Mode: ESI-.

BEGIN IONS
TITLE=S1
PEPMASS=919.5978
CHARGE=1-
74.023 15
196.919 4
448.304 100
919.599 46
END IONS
Ion formula probably C52H84N2NaO10-. Another ion of the same compound would help confirm this. (p = 0.75). It comes off at 0.5 min. CE 30.
Assigned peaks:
- 448.304 = C26H42NO5-
- 919.599 = C52H84N2NaO10- (precursor)

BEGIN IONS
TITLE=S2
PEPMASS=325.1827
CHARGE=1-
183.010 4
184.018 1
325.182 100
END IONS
Ion C18H29O3S-, likely [M-H]- of C18H30O3S; structure open. Class: Benzene and substituted derivatives. This scan alone may not settle the call. (p = 0.93). It comes off at 0.7 min. CE 30.
Structure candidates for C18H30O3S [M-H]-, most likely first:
- 4-dodecan-3-ylbenzenesulfonic acid, CCCCCCCCCC(CC)c1ccc(S(=O)(=O)O)cc1 (16%)
- 4-dodecan-6-ylbenzenesulfonic acid, CCCCCCC(CCCCC)c1ccc(S(=O)(=O)O)cc1 (11%)
- 4-dodecan-2-ylbenzenesulfonic acid, CCCCCCCCCCC(C)c1ccc(S(=O)(=O)O)cc1 (6%)
- Dodecylbenzenesulfonic acid, CCCCCCCCCCCCc1ccc(S(=O)(=O)O)cc1 (5%)
- other (62%)
Assigned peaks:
- 183.010 = C8H7O3S-
- 184.018 = C8H8O3S-•
- 325.182 = C18H29O3S- (precursor)

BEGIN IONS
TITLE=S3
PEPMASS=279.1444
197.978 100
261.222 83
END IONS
Ion formula probably C12H23O7-. Another ion of the same compound would help confirm this. The spectrum may be mixed. It comes off at 1.9 min. CE 30.

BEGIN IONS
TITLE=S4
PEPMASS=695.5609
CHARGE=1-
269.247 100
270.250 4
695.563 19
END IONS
Formula candidates: C45H75O5- (64% of fragment height). Top candidate: [M-H]- of C45H76O5. It comes off at 3.1 min. CE 30.

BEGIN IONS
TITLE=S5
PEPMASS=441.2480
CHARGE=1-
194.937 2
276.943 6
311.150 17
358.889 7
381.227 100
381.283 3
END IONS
Mass differences fit C2H4O2 to 381.227. Formula candidates: C23H37O8- (51% of fragment height). Top candidate: [M-H]- of C23H38O8. Under C23H37O8-: assigned ions: 381.227 C21H33O6-, 311.150 C16H23O6-. It comes off at 3.1 min. CE 30.

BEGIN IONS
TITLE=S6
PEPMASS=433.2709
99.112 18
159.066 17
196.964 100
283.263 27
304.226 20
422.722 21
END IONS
Formula candidates: C23H42ClO5- (59% of fragment height). It comes off at 3.2 min. CE 30.

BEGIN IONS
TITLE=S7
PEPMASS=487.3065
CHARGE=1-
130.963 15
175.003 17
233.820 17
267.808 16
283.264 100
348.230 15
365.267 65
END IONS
Formula candidates: C29H43O6- (68% of fragment height). It comes off at 3.2 min. CE 30.

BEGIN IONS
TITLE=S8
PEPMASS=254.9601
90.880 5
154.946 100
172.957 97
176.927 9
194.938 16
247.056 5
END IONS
Likely inorganic or metal-containing ion. (p = 0.80) The spectrum may be mixed. It comes off at 3.7 min. CE 30.

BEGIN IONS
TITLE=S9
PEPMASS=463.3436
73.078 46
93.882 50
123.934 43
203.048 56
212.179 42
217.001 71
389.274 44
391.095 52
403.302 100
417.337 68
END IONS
Ion formula probably C28H47O5-. This scan alone may not settle the call. Some main peaks are unassigned, so the spectrum may be mixed. The spectrum may be mixed. It comes off at 4.4 min. CE 30.

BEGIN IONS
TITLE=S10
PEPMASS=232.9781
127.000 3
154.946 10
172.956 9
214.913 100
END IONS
Likely inorganic or metal-containing ion. (p = 0.80) The spectrum may be mixed. It comes off at 4.5 min. CE 30.

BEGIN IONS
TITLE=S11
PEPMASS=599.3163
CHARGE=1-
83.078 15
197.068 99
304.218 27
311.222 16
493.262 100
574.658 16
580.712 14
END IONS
Formula candidates: C29H47N2O11- (71% of fragment height). It comes off at 5.8 min. CE 30.

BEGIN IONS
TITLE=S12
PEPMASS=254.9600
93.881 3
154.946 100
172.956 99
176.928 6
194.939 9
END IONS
Likely inorganic or metal-containing ion. (p = 0.80) The spectrum may be mixed. It comes off at 7.5 min. CE 30.

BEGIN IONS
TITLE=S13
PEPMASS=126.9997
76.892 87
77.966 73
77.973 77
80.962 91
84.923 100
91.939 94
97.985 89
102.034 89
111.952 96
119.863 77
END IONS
Likely inorganic or metal-containing ion. (p = 0.65). It comes off at 12.4 min. CE 30.

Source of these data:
Source: Homo sapiens
Acquired on: Thermo Q Exactive Plus Orbitrap
Sample metadata: method: CSH, negative mode; time: time point 18; material: jejunum lumen supernatant; factor: Time point 18
Project: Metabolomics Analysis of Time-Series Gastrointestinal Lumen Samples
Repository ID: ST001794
